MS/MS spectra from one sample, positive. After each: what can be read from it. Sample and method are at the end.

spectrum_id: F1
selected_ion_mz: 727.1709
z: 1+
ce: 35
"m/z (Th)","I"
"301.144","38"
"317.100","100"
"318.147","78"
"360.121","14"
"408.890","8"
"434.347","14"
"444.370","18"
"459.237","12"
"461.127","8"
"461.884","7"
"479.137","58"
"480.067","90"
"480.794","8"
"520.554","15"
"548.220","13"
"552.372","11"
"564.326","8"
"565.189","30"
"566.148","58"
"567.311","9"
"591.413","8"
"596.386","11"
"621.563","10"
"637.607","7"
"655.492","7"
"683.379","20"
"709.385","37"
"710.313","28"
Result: Formula candidates: C23H41N2O20P2+ (62% of fragment height). RT = 39.7 min

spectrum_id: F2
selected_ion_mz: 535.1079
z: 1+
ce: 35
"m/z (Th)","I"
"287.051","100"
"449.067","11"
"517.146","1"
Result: Best ion formula, uncertain: C24H23O14+. This scan alone may not settle the call. RT = 39.4 min

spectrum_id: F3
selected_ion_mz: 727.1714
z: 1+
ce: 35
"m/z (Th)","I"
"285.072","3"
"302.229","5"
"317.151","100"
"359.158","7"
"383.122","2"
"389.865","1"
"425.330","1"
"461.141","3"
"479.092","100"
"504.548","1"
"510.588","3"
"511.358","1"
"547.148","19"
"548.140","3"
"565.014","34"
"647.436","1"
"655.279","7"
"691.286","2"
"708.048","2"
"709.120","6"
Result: No annotation. RT = 39.5 min

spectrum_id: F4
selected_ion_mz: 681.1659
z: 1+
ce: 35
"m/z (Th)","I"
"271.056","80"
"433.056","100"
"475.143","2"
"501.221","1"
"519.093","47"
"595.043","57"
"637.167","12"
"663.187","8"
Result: Best ion formula, uncertain: C30H33O18+. This scan alone may not settle the call. Some main peaks are unassigned, so the spectrum may be mixed. RT = 41.8 min

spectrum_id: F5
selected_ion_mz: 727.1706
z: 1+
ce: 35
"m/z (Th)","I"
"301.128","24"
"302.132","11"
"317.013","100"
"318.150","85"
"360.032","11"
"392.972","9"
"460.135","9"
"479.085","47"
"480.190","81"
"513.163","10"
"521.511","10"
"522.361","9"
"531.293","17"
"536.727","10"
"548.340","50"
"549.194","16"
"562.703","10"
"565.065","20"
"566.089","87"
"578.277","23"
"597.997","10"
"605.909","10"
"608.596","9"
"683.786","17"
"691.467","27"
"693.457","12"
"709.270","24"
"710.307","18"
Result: Formula candidates: C25H36N4O19P+ (59% of fragment height). RT = 39.7 min

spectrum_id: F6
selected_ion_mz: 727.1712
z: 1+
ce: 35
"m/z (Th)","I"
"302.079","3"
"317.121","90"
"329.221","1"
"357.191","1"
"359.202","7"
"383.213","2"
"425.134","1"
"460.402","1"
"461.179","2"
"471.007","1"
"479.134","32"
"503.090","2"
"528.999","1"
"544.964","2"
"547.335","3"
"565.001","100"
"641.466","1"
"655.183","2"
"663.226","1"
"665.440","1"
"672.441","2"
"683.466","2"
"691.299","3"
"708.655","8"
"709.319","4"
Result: No confident match or formula. RT = 40.0 min

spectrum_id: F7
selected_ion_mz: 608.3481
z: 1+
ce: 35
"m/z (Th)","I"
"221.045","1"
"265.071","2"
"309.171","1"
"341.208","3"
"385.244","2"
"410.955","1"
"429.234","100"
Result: Unknown. RT = 39.8 min

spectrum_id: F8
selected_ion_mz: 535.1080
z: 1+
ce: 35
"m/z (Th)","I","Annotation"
"287.040","100","C11H11O9+"
"449.047","11",""
"517.255","1",""
Result: Best ion formula, uncertain: C24H23O14+. This scan alone may not settle the call. Confidence 0.71. RT = 39.4 min

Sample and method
Listed for the study as a whole: Petroselinum crispum, blank sample
Mass spectrometer: LTQ-FT (Thermo Fisher Scientific)
Sample metadata: cultivar: Paramount; organism: Petroselinum crispum; tissue: shoot; treatment: greenhouse grown, 15N labeled
Study: LC-MS analysis of parsley
